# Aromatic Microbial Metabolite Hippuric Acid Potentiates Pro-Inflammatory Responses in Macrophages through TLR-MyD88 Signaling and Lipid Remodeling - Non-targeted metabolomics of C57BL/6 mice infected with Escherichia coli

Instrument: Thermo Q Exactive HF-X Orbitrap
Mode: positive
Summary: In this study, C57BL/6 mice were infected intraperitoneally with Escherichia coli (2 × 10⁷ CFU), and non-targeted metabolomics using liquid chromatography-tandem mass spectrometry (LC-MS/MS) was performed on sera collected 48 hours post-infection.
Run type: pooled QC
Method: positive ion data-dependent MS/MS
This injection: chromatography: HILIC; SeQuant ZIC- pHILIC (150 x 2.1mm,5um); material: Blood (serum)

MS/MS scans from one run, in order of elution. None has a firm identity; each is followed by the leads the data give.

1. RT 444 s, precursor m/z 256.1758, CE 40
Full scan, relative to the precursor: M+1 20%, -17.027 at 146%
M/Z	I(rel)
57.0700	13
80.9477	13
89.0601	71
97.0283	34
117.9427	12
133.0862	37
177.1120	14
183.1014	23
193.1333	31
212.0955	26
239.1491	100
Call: Tentatively pentaethylene glycol, OCCOCCOCCOCCOCCO or a related isomer (C10H22O6, [M+NH4]+).
Peak assignments: 239.1491 = C10H23O6+ loss of NH3 | 177.1120 = C8H17O4+ loss of C2H9NO2 | 133.0862 = C6H13O3+ | 97.0283 = C5H5O2+ | 89.0601 = C4H9O2+ | 57.0700 = C4H9+
Candidates for C10H22O6 [M+NH4]+, with the chance of each: pentaethylene glycol, OCCOCCOCCOCCOCCO 0.42 | not listed 0.58

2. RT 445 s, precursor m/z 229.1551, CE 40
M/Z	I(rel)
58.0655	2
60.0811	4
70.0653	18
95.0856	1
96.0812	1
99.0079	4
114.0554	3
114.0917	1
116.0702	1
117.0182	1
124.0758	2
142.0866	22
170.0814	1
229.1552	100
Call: Tentatively Tmap, CC(C(=O)N1CCCC1C(=O)[O-])[N+](C)(C)C (C11H21N2O3, [M]+). Class: Carboxylic acids and derivatives.
Peak assignments: 229.1552 = precursor | 170.0814 = C8H12NO3+ loss of C3H9N | 142.0866 = C7H12NO2+ loss of C4H9NO | 124.0758 = C7H10NO+ | 114.0554 = C5H8NO2+ | 99.0079 = C4H3O3+ | 70.0653 = C4H8N+ | 60.0811 = C3H10N+ | 58.0655 = C3H8N+
Candidates for C11H20N2O3 [M]+, with the chance of each: Tmap, CC(C(=O)N1CCCC1C(=O)[O-])[N+](C)(C)C 0.70 | not listed 0.30

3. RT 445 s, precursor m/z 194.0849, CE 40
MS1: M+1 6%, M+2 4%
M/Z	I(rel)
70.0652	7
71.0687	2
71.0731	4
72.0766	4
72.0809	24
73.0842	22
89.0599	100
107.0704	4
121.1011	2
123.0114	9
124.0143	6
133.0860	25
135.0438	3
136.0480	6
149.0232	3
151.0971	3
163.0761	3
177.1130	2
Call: Ion formula probably C7H16NO3S+.
Peak assignments: 133.0860 = C6H13O3+ loss of CH3NS | 123.0114 = C3H7O3S+ loss of C4H9N | 89.0599 = C4H9O2+ | 72.0809 = C4H10N+ | 70.0652 = C4H8N+

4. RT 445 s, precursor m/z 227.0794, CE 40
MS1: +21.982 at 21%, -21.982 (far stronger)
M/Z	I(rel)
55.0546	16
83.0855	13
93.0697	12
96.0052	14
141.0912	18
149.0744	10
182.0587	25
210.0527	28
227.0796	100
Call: [M+Na]+ of C11H12N2O2, probably Tryptophan, NC(Cc1c[nH]c2ccccc12)C(=O)O. Class: Indoles and derivatives.
Peak assignments: 227.0796 = precursor | 210.0527 = C11H9NNaO2+ loss of NH3 | 182.0587 = C10H9NNaO+ loss of CH3NO | 96.0052 = C2H3NNaO2+ | 93.0697 = C7H9+ | 55.0546 = C4H7+
Candidates for C11H12N2O2 [M+Na]+, with the chance of each: Tryptophan, NC(Cc1c[nH]c2ccccc12)C(=O)O 0.76 | not listed 0.24

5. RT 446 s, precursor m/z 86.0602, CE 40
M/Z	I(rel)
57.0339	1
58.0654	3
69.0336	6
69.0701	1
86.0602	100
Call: C4H8NO+; most likely C4H7NO as [M+H]+. No structure assigned.
Peak assignments: 86.0602 = precursor | 69.0336 = C4H5O+ loss of NH3 | 58.0654 = C3H8N+ loss of CO | 57.0339 = C3H5O+ loss of CH3N
Candidates, with the chance of each: Methacrylamide, C=C(C)C(N)=O as [M+H]+ 0.08 | 2-aminocyclopropane-1-carbaldehyde, NC1CC1C=O as [M+H]+ 0.05 | 2-(aminomethyl)prop-2-enal, C=C(C=O)CN as [M+H]+ 0.05 | 3-aminoisobutanoic acid, CC(CN)C(=O)O as [M+H-H2O]+ 0.04 | 3-methyl-2H-oxet-2-amine, CC1=COC1N as [M+H]+ 0.04 | not listed 0.74

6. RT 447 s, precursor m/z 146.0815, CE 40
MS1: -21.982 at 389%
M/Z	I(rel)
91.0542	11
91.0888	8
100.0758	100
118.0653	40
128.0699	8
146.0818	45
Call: C6H12NO3+; most likely C6H11NO3 as [M+H]+. No structure assigned.
Peak assignments: 146.0818 = precursor | 100.0758 = C5H10NO+ loss of CH2O2
Candidates for C6H11NO3 [M+H]+, with the chance of each: O=C(O)C1CCC(O)CN1 0.14 | N-(2-Carboxymethyl)-morpholine, O=C(O)CN1CCOCC1 0.05 | not listed 0.81

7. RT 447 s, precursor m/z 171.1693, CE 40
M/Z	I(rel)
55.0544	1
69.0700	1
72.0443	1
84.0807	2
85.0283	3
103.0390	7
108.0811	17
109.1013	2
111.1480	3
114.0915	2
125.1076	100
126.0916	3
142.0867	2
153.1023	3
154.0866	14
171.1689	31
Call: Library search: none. No confident formula. The spectrum may be mixed.

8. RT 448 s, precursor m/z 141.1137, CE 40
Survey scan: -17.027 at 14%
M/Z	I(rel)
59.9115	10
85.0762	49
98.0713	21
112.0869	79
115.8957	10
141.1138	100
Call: [M+H]+ of C6H12N4; probably Methenamine, C1N2CN3CN1CN(C2)C3 or a near isomer.
Peak assignments: 141.1138 = precursor | 112.0869 = C5H10N3+ loss of CH3N | 98.0713 = C4H8N3+ loss of C2H5N | 85.0762 = C4H9N2+ loss of C2H4N2
Candidates for C6H12N4 [M+H]+, with the chance of each: Methenamine, C1N2CN3CN1CN(C2)C3 0.15 | not listed 0.85

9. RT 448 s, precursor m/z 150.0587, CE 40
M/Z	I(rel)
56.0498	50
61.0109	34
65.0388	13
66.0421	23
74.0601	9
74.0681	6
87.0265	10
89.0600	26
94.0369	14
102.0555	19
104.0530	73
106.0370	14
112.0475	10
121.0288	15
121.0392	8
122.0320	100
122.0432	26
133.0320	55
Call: Composition C5H12NO2S+; not identified further.
Peak assignments: 133.0320 = C5H9O2S+ loss of NH3 | 104.0530 = C4H10NS+ loss of CH2O2 | 102.0555 = C4H8NO2+ loss of CH4S | 89.0600 = C4H9O2+ loss of CH3NS | 87.0265 = C4H7S+ loss of CH5NO2 | 74.0601 = C3H8NO+ loss of C2H4OS | 65.0388 = C5H5+ loss of H7NO2S | 61.0109 = C2H5S+ loss of C3H7NO2 | 56.0498 = C3H6N+ loss of C2H6O2S

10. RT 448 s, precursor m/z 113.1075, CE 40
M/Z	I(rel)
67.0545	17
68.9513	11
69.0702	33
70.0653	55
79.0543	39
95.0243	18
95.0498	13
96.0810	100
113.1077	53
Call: C6H13N2+; most likely C6H12N2 as [M+H]+. No structure assigned. The spectrum may be mixed.
Peak assignments: 113.1077 = precursor | 96.0810 = C6H10N+ loss of NH3 | 70.0653 = C4H8N+ loss of C2H5N | 69.0702 = C5H9+ loss of CH4N2 | 67.0545 = C5H7+ loss of CH6N2

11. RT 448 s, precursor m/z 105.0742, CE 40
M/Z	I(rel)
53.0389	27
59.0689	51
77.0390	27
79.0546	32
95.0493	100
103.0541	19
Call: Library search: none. No confident formula. Losses from the precursor: CH2O2 to 59.0689.

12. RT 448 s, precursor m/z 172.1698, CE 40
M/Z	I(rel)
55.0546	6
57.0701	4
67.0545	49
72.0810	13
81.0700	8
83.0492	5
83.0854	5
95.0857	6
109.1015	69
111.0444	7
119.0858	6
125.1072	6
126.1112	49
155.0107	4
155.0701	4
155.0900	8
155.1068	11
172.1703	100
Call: C10H22NO+; most likely C10H21NO as [M+H]+. No structure assigned. The spectrum may be mixed.
Peak assignments: 172.1703 = precursor | 109.1015 = C8H13+ loss of C2H9NO | 95.0857 = C7H11+ loss of C3H11NO | 83.0854 = C6H11+ loss of C4H11NO | 83.0492 = C5H7O+ loss of C5H15N | 81.0700 = C6H9+ loss of C4H13NO | 72.0810 = C4H10N+ | 67.0545 = C5H7+ | 57.0701 = C4H9+ | 55.0546 = C4H7+

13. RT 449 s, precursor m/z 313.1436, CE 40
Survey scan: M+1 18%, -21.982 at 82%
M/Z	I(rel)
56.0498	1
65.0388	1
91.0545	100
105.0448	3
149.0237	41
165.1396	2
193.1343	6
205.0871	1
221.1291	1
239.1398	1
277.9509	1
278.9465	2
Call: [M+H]+ of C19H20O4; probably Benzyl butyl phthalate, CCCCOC(=O)c1ccccc1C(=O)OCc1ccccc1 or a near isomer.
Peak assignments: 149.0237 = C8H5O3+ | 91.0545 = C7H7+
Candidates for C19H20O4 [M+H]+, with the chance of each: Benzyl butyl phthalate, CCCCOC(=O)c1ccccc1C(=O)OCc1ccccc1 0.86 | not listed 0.14

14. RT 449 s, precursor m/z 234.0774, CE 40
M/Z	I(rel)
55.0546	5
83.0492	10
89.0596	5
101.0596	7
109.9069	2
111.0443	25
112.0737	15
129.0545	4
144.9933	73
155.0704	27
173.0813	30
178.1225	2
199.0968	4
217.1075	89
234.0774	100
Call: C7H17NNaO4S+; most likely C7H17NO4S as [M+Na]+. No structure assigned. The spectrum may be mixed.

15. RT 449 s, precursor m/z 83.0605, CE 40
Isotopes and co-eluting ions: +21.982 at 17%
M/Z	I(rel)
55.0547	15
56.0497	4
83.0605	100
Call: C4H7N2+; most likely C4H6N2 as [M+H]+. No structure assigned.
